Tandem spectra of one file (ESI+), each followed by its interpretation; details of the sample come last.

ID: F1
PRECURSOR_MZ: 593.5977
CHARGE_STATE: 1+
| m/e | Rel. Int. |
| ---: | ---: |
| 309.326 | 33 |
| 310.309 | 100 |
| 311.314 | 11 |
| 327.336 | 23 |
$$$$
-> Tentatively CCCCCCCCCCCCCCCCCC(=O)NCCNC(=O)CCCCCCCCCCCCCCCCC or a related isomer (C38H76N2O2, [M+H]+). Likely class: Fatty Acyls. Observed at 5.6 min.
Peak formulas, by exact mass: m/z 309.326 C20H41N2+ | m/z 310.309 C20H40NO+ | m/z 327.336 C20H43N2O+
Possible structures for C38H76N2O2 [M+H]+ (probability): CCCCCCCCCCCCCCCCCC(=O)NCCNC(=O)CCCCCCCCCCCCCCCCC, p=49% | something else, p=51%

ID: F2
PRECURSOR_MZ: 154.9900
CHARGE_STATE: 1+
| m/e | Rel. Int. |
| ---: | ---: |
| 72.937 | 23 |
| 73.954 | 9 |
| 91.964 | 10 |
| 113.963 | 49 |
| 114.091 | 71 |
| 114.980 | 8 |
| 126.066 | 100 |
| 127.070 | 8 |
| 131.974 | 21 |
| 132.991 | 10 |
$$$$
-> Likely iron adduct ion: FeC4H7N2O+. A better scan would help confirm this. Observed at 5.7 min.

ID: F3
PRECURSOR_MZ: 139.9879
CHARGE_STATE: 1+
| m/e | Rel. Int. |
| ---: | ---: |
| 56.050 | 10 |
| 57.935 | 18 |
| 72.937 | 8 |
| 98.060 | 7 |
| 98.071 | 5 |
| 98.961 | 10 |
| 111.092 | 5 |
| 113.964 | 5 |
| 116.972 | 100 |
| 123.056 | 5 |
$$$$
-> Likely inorganic or metal-containing ion. Observed at 5.7 min.

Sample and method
Instrument: Q Exactive
Method: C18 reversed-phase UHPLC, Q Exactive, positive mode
Run type: blank
Project: SEED - Rat Cecum
MassIVE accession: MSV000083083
